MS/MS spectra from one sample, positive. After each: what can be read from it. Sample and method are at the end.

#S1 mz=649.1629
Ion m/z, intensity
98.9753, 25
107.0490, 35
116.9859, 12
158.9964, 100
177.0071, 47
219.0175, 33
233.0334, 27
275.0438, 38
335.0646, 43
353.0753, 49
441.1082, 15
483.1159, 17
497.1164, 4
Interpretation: Small ions: 107.0490 C7H7O+. Formula candidates: C21H40NaO17P2+ (score 0.19, explains 90%). tR 86 s.

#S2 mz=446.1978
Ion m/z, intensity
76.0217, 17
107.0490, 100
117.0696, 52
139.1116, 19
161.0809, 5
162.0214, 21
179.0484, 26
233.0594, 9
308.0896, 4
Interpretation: Small ions: 161.0809 C7H13O4+, 139.1116 C9H15O+, 117.0696 C9H9+, 107.0490 C7H7O+. Formula candidates: C24H32NO5S+ (score 0.17, explains 88%). tR 144 s.

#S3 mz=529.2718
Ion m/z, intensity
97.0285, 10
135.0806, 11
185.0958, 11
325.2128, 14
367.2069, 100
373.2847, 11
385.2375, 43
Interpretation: Small ions: 135.0806 C9H11O+, 97.0285 C5H5O2+. Formula candidates: C29H41N2O5S+ (score 0.10, explains 100%). tR 174 s.

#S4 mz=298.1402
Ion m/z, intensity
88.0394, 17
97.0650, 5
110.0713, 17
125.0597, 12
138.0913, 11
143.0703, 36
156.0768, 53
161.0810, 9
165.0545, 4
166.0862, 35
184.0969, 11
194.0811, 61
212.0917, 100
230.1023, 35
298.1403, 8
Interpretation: Small ions: 156.0768 C6H10N3O2+, 143.0703 C7H11O3+, 138.0913 C8H12NO+, 125.0597 C7H9O2+, 110.0713 C5H8N3+, 88.0394 C3H6NO2+. Often a marker: 110.0713 (histidine immonium); isomers are possible. Formula candidates: C13H20N3O5+ (score 0.20, explains 99%). tR 117 s.

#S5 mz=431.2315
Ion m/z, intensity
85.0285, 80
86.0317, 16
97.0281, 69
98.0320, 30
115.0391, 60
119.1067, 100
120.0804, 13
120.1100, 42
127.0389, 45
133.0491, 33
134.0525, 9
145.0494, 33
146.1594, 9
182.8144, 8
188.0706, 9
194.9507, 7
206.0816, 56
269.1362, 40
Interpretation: Ion formula C17H36NO11+; adduct and structure open. The selected precursor is its M+1 isotope peak. tR 120 s.

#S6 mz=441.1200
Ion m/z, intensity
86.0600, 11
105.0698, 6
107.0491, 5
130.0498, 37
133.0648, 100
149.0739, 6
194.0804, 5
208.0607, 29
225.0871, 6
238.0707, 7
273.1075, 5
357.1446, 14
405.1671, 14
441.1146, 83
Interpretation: Small ions: 130.0498 C5H8NO3+, 105.0698 C8H9+, 86.0600 C4H8NO+. tR 89 s.

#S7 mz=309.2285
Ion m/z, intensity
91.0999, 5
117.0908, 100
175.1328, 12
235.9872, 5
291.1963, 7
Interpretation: Ion formula probably C15H33O6+. tR 169 s.
Structure candidates for C15H32O6 [M+H]+, most likely first: PPG (5), CC(O)COC(C)COC(C)COC(C)COC(C)CO: 16%; something else: 84%
Annotated peaks: 175.1328 = C9H19O3+; 117.0908 = C6H13O2+

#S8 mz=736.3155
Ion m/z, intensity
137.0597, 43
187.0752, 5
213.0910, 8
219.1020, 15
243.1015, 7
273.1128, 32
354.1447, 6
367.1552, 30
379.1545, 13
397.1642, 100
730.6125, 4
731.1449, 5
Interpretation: Formula candidates: C36H50NO15+ (score 0.24, explains 86%). tR 151 s.

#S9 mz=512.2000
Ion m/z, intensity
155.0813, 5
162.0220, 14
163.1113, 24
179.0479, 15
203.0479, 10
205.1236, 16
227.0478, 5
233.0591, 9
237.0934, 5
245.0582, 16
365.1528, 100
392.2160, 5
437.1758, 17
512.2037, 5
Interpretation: Formula candidates: C30H30N3O3S+ (score 0.17, explains 97%). tR 150 s.

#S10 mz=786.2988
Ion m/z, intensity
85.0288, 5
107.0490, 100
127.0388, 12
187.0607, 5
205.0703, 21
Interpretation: Small ions: 127.0388 C6H7O3+, 107.0490 C7H7O+. tR 128 s.

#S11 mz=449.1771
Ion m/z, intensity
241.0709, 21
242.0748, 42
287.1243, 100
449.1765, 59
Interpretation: Neutral losses: C6H10O5 to 287.1243. Formula candidates: C19H33N2O6S2+ (score 0.41, explains 88%). tR 150 s.

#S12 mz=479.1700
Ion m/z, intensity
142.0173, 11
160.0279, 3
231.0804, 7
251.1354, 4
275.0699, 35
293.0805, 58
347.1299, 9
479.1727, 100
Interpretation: No confident match or formula. tR 66 s.

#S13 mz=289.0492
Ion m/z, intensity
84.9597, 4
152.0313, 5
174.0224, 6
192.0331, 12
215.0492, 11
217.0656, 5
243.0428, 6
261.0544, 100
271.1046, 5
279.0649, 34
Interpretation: Neutral losses: CO to 261.0544, C2H2O3 to 215.0492. tR 65 s.

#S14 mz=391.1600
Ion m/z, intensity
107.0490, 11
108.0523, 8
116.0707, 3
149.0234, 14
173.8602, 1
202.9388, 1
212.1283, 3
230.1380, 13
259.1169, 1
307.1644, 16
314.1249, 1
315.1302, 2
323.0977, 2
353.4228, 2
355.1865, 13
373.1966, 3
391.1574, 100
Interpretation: Neutral losses: C5H8 to 323.0977. Small ions: 116.0707 C5H10NO2+, 107.0490 C7H7O+. tR 83 s.

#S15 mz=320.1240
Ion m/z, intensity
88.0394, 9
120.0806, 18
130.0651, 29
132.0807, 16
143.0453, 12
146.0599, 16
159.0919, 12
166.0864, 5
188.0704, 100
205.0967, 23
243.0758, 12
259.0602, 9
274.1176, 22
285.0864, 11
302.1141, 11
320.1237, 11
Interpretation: Tentatively aspartyltryptophan, NC(CC(=O)O)C(=O)NC(Cc1c[nH]c2ccccc12)C(=O)O or a related isomer (C15H17N3O5, [M+H]+). Class: Carboxylic acids and derivatives. tR 108 s.
Structure candidates for C15H17N3O5 [M+H]+, most likely first: aspartyltryptophan, NC(CC(=O)O)C(=O)NC(Cc1c[nH]c2ccccc12)C(=O)O: 54%; NC(CC(=O)NC(Cc1c[nH]c2ccccc12)C(=O)O)C(=O)O: 4%; something else: 42%
Annotated peaks: 320.1237 = C15H18N3O5+ precursor; 302.1141 = C15H16N3O4+; 285.0864 = C15H13N2O4+; 274.1176 = C14H16N3O3+; 259.0602 = C14H11O5+; 243.0758 = C13H11N2O3+; 205.0967 = C11H13N2O2+; 188.0704 = C11H10NO2+; 166.0864 = C9H12NO2+; 159.0919 = C10H11N2+; 146.0599 = C9H8NO+; 143.0453 = C5H7N2O3+; 132.0807 = C9H10N+; 130.0651 = C9H8N+; 120.0806 = C8H10N+; 88.0394 = C3H6NO2+

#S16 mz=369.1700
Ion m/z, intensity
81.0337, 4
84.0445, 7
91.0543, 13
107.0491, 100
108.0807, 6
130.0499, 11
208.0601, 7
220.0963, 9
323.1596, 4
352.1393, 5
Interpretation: Small ions: 130.0499 C5H8NO3+, 108.0807 C7H10N+, 107.0491 C7H7O+, 91.0543 C7H7+, 84.0445 C4H6NO+. tR 83 s.

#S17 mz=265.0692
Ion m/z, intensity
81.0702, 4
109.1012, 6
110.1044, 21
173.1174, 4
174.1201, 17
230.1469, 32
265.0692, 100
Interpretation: Ion formula C12H10N4NaO2+; adduct and structure open. Another ion of the same compound would help confirm this. tR 163 s.

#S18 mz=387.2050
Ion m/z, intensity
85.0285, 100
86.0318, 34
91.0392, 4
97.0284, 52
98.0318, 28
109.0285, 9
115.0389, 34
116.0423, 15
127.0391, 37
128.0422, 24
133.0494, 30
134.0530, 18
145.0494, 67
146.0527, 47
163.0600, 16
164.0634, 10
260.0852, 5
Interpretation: C15H32NO10+; most likely C15H28O10 as [M+NH4]+. No structure assigned. The selected precursor is its M+1 isotope peak. tR 85 s.

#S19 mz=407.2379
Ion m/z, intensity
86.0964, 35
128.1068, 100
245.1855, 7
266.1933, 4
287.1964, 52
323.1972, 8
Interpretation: Small ions: 128.1068 C7H14NO+, 86.0964 C5H12N+. Often a marker: 86.0964 (leucine or isoleucine immonium); isomers are possible. Formula candidates: C18H35N2O8+ (score 0.48, explains 79%). tR 152 s.

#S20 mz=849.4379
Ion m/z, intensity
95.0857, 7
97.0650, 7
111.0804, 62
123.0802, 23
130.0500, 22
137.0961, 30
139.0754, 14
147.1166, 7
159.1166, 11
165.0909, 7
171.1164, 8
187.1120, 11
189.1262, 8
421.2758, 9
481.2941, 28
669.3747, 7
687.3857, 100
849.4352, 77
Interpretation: Neutral losses: C6H10O5 to 687.3857. Small ions: 171.1164 C13H15+, 159.1166 C12H15+, 147.1166 C11H15+, 137.0961 C9H13O+, 130.0500 C5H8NO3+, 123.0802 C8H11O+, 111.0804 C7H11O+, 97.0650 C6H9O+, 95.0857 C7H11+. tR 161 s.

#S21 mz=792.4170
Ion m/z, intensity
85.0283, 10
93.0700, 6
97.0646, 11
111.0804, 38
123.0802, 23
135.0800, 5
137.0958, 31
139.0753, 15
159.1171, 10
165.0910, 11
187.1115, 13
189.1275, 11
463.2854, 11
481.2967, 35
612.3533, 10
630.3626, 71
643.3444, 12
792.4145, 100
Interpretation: Neutral losses: C6H10O5 to 630.3626, C6H12O6 to 612.3533. Small ions: 159.1171 C12H15+, 137.0958 C9H13O+, 123.0802 C8H11O+, 111.0804 C7H11O+, 97.0646 C6H9O+, 93.0700 C7H9+, 85.0283 C4H5O2+. tR 177 s.

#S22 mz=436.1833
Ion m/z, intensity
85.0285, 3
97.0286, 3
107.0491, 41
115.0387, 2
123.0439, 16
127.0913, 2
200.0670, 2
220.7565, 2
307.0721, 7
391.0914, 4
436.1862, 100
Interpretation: Small ions: 123.0439 C7H7O2+, 107.0491 C7H7O+, 97.0286 C5H5O2+, 85.0285 C4H5O2+. Formula candidates: C17H31N3O8P+ (score 0.14, explains 80%). tR 99 s.

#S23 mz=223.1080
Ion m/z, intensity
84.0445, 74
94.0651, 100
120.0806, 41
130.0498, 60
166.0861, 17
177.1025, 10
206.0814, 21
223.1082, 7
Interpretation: Tentatively H-glu(anilide)-oh, NC(CCC(=O)Nc1ccccc1)C(=O)O (C11H14N2O3, [M+H]+). Class: Carboxylic acids and derivatives. tR 63 s.
Structure candidates for C11H14N2O3 [M+H]+, most likely first: H-glu(anilide)-oh, NC(CCC(=O)Nc1ccccc1)C(=O)O: 68%; something else: 32%
Annotated peaks: 223.1082 = C11H15N2O3+ precursor; 206.0814 = C11H12NO3+; 177.1025 = C10H13N2O+; 166.0861 = C9H12NO2+; 130.0498 = C5H8NO3+; 120.0806 = C8H10N+; 94.0651 = C6H8N+; 84.0445 = C4H6NO+

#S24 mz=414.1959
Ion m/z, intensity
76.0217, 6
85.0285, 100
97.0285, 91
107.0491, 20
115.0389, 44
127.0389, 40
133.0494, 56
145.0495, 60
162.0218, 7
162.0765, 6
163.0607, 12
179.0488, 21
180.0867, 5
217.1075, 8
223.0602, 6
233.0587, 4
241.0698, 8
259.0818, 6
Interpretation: C16H32NO11+; most likely C16H28O11 as [M+NH4]+. No structure assigned. Class: Fatty Acyls. tR 104 s.
Annotated peaks: 223.0602 = C11H11O5+; 217.1075 = C10H17O5+; 180.0867 = C6H14NO5+; 179.0488 = C13H7O+; 163.0607 = C6H11O5+; 162.0765 = C6H12NO4+; 145.0495 = C6H9O4+; 133.0494 = C5H9O4+; 127.0389 = C6H7O3+; 115.0389 = C5H7O3+; 107.0491 = C7H7O+; 97.0285 = C5H5O2+; 85.0285 = C4H5O2+

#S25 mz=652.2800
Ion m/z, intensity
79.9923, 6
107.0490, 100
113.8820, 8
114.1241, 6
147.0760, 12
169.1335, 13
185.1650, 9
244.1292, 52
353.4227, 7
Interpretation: Small ions: 169.1335 C9H17N2O+, 147.0760 C5H11N2O3+, 107.0490 C7H7O+. tR 131 s.

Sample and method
Source: Cucumis melo
Mass spectrometer: Q Exactive
Treatment: Bacillus subtilis tasA mutant
Extract: methanol
Time: 5 days after seed treatment
Root section: inicio
Material: radicle section (root)
Data set: Roots metabolome analysis bacteria
Tags: roots, muskmelon, bacillus subtilis, pgp
MassIVE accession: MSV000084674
